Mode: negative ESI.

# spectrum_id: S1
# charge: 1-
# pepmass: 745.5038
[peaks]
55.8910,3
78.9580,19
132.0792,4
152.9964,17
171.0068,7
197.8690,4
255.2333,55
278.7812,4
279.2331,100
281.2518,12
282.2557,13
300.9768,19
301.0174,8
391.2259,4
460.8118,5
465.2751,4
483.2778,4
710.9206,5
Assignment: Composition C40H74O10P-; not identified further. A better scan would help confirm this. RT = 7.2 min CE 40.

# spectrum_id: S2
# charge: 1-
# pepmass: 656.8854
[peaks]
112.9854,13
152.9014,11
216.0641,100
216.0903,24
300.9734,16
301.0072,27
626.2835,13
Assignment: Likely inorganic or metal-containing ion. A better scan would help confirm this. Estimated probability 0.78. RT = 7.2 min CE 40.

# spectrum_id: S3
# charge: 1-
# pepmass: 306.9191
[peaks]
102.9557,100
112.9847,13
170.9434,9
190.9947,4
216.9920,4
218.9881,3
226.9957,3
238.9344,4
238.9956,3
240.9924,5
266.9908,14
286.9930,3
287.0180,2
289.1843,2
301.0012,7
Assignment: Likely inorganic or metal-containing ion. Estimated probability 0.80. RT = 7.2 min CE 40.

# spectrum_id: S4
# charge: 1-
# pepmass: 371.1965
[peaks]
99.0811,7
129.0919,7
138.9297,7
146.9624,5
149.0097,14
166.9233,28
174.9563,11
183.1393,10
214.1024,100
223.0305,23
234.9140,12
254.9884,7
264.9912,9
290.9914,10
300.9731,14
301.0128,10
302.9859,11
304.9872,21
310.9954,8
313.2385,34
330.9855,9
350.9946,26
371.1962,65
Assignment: No confident formula. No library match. The spectrum may be mixed. RT = 7.3 min CE 40.

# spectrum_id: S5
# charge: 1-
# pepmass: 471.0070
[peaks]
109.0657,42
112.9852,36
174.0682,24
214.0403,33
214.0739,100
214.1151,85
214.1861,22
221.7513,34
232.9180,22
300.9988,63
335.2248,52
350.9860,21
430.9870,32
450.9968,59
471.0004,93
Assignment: Losses from the precursor: HF to 450.9968. No confident formula. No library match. The spectrum may be mixed. RT = 7.3 min CE 40.

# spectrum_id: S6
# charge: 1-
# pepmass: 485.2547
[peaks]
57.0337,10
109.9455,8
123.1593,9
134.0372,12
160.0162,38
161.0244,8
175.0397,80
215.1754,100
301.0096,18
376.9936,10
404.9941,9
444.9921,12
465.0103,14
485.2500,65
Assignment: Best ion formula, uncertain: C28H37O7-. The spectrum may be mixed. RT = 7.3 min CE 40.

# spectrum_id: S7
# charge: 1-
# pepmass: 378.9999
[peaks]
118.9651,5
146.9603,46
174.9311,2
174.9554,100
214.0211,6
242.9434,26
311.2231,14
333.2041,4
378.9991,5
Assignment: Likely inorganic or metal-containing ion. Estimated probability 0.80. The spectrum may be mixed. RT = 7.3 min CE 40.

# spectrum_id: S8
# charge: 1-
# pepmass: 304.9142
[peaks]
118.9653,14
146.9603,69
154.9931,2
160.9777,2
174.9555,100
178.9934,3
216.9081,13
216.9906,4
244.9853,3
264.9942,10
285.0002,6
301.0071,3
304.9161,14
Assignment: Likely inorganic or metal-containing ion. Estimated probability 0.80. RT = 7.3 min CE 40.

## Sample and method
Organism: Triticum aestivum
MS platform: Thermo Q Exactive HF-X Orbitrap
Extract: 80% methanol
Material: grain
Method: negative polarity, C18
Strain: Zhoumai 22
Run details: cultivar: ZM22; chromatography: Reversed phase; Thermo Hypersil GOLD C18 (100 x 2.1mm, 1.9um)
Title: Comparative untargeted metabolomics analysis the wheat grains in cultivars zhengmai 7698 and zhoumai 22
